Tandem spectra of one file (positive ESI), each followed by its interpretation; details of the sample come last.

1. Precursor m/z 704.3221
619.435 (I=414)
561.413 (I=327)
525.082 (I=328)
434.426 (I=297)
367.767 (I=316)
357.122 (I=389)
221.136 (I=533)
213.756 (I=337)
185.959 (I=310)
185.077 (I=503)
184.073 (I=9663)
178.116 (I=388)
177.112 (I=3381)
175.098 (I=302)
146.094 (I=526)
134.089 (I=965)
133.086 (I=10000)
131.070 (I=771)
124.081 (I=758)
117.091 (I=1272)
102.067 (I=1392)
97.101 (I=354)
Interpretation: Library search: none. No confident formula. Low-mass fragments fit 133.086 C6H13O3+, 131.070 C6H11O3+, 117.091 C6H13O2+. Elutes at 10.0 min.

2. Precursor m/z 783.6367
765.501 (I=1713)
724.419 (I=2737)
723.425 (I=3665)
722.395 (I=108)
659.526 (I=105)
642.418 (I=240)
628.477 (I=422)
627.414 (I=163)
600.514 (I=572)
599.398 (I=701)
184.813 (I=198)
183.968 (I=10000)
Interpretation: Tentative composition C45H88N2O6P+. A better scan would help confirm this. Elutes at 21.1 min.

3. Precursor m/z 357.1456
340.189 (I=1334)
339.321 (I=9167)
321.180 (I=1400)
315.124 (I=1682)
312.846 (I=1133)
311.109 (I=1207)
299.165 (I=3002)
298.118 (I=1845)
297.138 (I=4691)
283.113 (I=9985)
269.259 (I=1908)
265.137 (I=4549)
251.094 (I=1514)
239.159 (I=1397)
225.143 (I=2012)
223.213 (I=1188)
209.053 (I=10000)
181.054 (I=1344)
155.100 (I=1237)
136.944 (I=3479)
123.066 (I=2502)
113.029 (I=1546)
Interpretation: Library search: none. No confident formula. Low-mass fragments fit 123.066 C5H7N4+. Elutes at 33.9 min.

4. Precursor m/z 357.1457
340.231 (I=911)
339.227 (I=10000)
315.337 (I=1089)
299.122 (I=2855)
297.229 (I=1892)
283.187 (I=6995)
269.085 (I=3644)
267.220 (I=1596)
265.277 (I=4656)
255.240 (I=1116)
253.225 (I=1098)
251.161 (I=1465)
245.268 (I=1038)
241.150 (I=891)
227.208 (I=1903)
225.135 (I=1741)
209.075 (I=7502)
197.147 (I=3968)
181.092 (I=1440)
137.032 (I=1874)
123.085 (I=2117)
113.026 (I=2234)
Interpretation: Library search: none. No confident formula. Elutes at 32.8 min.

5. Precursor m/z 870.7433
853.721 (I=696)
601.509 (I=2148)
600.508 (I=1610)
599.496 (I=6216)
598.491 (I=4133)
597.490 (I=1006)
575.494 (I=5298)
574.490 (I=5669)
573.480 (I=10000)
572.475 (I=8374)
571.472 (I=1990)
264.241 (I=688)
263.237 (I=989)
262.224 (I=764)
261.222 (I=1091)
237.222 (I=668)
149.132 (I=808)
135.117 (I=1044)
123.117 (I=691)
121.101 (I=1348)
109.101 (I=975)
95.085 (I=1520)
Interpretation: Tentative composition C55H98NO6+. What was isolated is the M+2 isotope of that ion. Elutes at 26.2 min.

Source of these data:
Species: Homo sapiens
MS platform: LTQ Velos ETD
Material: blood plasma
Method: LC-MS/MS lipidomics positive mode
Clinical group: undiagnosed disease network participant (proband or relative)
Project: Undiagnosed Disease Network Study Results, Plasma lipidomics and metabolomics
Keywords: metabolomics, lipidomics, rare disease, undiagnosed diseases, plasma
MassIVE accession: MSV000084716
